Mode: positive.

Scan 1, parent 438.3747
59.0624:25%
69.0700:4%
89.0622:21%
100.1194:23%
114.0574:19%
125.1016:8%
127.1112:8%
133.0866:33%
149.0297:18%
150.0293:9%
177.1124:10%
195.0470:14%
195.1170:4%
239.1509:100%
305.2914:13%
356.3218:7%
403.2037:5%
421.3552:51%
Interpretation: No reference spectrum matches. No confident formula. Low-mass fragments fit 150.0293 C6H4N3O2+, 133.0866 C6H13O3+. Retention time: 311 s.

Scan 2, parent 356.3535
57.0727:1%
72.0795:1%
84.0811:1% (C5H10N+)
88.0760:1% (C4H10NO+)
100.1119:5% (C6H14N+)
112.1144:1%
118.1154:1%
195.0345:1%
211.2035:1%
253.1504:2%
268.2638:1% (C17H34NO+ loss of C5H12O)
282.2734:5%
283.2641:24% (C18H35O2+ loss of C4H11N)
295.9573:2%
339.3406:13%
356.3543:100% (C22H46NO2+ (precursor))
Interpretation: Best ion formula, uncertain: C22H46NO2+. Estimated probability 0.79. Retention time: 316 s.
Ranked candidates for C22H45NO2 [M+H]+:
2-(diethylamino)ethyl hexadecanoate, CCCCCCCCCCCCCCCC(=O)OCCN(CC)CC 0.11
CCCCCCCCCCCCCCCC(=O)OCCNCC(C)C (in silico) 0.03
something else 0.86

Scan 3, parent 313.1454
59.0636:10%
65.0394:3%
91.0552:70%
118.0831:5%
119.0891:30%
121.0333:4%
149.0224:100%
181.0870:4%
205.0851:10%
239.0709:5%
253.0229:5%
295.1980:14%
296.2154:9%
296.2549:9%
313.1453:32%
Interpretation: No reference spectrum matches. Tentative formulas, best first: C16H25O4S+ (57% of fragment height). The first would be C16H24O4S as [M+H]+. Assuming C16H25O4S+: fragments: 205.0851 C12H13O3+, 181.0870 C10H13O3+, 149.0224 C8H5O3+, 119.0891 C6H15S+, 91.0552 C7H7+. Retention time: 318 s.

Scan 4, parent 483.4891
62.0659:7%
100.1124:100% (C6H14N+)
116.9621:10%
195.0401:6%
283.1657:10%
283.1932:19%
284.1789:3%
366.3676:6%
367.3421:3%
384.3821:78% (C24H50NO2+ loss of C6H13N)
410.4109:9%
483.4879:62% (C30H63N2O2+ (precursor))
Interpretation: Best ion formula, uncertain: C30H63N2O2+. Estimated probability 0.68. Retention time: 318 s.

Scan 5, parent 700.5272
184.0719:3%
184.0822:5%
280.2634:60% (C18H34NO+)
282.2785:32% (C18H36NO+)
306.2748:5%
517.4534:15%
700.5303:100% (C39H75NO7P+ (precursor))
Interpretation: Best ion formula, uncertain: C39H75NO7P+. Retention time: 319 s.

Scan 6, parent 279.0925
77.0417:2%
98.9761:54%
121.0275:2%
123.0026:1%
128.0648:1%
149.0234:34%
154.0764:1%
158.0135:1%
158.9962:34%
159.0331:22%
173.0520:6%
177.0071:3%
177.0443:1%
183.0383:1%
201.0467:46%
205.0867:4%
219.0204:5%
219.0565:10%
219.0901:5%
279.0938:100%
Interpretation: Ion formula C18H16OP+; adduct and structure open. Much of the strong signal is not assigned to this ion. Retention time: 323 s.

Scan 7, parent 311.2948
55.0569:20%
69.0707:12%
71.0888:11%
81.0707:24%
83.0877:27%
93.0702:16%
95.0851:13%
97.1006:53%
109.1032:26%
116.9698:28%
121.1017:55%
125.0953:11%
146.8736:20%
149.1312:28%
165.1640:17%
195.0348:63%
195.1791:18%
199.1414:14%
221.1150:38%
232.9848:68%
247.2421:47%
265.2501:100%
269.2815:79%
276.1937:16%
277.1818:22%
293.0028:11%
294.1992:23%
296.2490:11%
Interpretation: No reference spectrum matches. No confident formula. Low-mass fragments fit 165.1640 C12H21+, 97.1006 C7H13+, 95.0851 C7H11+, 93.0702 C7H9+, 81.0707 C6H9+, 69.0707 C5H9+. Retention time: 325 s.

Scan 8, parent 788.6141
184.0737:9% (C5H15NO4P+)
368.3404:3%
599.5010:22%
601.5162:12%
602.5211:18%
603.5246:100% (C38H69NO4+•)
771.5113:3%
788.6030:33%
Interpretation: Tentatively the lipid PC 36:1 (C44H86NO8P, [M+H]+). Estimated probability 0.64. Retention time: 327 s.

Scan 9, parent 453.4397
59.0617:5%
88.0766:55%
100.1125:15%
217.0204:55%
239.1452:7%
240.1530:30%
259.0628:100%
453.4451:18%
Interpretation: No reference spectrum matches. No confident formula. Low-mass fragments fit 100.1125 C6H14N+, 88.0766 C4H10NO+. Retention time: 333 s.

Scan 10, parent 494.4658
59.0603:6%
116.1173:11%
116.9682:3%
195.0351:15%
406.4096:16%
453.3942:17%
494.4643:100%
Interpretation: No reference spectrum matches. No confident formula. Low-mass fragments fit 116.1173 C5H14N3+, 59.0603 C2H7N2+. Retention time: 333 s.

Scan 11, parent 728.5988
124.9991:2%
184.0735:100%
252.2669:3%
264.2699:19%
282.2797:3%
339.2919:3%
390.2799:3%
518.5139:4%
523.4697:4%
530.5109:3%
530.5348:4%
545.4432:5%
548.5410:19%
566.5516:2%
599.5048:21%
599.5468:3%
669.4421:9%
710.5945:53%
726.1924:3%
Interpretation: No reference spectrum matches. No confident formula. Mass differences fit H2O to 710.5945, C6H12O6 to 548.5410. Retention time: 337 s.

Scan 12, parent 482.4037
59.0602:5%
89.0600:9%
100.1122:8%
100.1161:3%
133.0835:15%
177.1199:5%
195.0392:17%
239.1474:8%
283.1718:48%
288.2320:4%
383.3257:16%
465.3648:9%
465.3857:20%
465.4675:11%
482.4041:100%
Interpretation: Ion formula C25H56NO7+; adduct and structure open. A better scan would help confirm this. Retention time: 338 s.

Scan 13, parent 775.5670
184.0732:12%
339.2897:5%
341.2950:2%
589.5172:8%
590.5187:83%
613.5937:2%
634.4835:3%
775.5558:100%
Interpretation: Best ion formula, uncertain: C44H80NaO9+. Another ion of the same compound would help confirm this. Retention time: 339 s.

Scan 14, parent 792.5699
184.0754:6% (C12H10NO+)
337.2726:6% (C21H37O3+)
339.2891:100% (C21H39O3+)
341.3033:8% (C21H41O3+)
363.2903:5% (C23H39O3+)
383.2623:2%
493.3907:2%
575.5383:2%
603.5263:14%
606.5494:4%
607.5615:8%
649.5197:38%
651.5240:4%
705.5007:3%
705.5248:7%
733.5616:2%
734.5352:6% (C39H77NO9P+ loss of C3H6O)
734.5649:13% (C40H81NO8P+ loss of C2H2O2)
734.5923:7%
739.5486:4%
757.5362:13% (C42H78O9P+ loss of H2O + NH3)
774.5539:6%
775.5319:13%
775.5573:15%
Interpretation: Best ion formula, uncertain: C42H83NO10P+. Class: Glycerophospholipids. Estimated probability 0.81. Retention time: 339 s.

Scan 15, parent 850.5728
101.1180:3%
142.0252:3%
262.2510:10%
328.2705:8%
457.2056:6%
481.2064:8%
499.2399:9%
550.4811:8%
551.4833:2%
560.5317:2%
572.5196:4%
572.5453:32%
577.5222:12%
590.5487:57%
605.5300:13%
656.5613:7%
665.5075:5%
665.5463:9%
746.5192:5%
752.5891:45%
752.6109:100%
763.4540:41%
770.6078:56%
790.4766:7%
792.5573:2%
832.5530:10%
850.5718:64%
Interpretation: Best ion formula, uncertain: C44H84NO12S+. A better scan would help confirm this. Retention time: 339 s.

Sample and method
Species: Mus musculus
Study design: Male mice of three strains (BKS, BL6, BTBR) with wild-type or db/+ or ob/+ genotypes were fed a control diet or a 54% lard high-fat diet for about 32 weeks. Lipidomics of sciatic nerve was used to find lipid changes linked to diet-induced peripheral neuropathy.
Treatment: control diet
Time: 36 weeks of age
Method: QTOF positive mode
Genotype: db/+ heterozygote
Material: sciatic nerve
Strain: BKS (C57BLKS/J)
Dataset: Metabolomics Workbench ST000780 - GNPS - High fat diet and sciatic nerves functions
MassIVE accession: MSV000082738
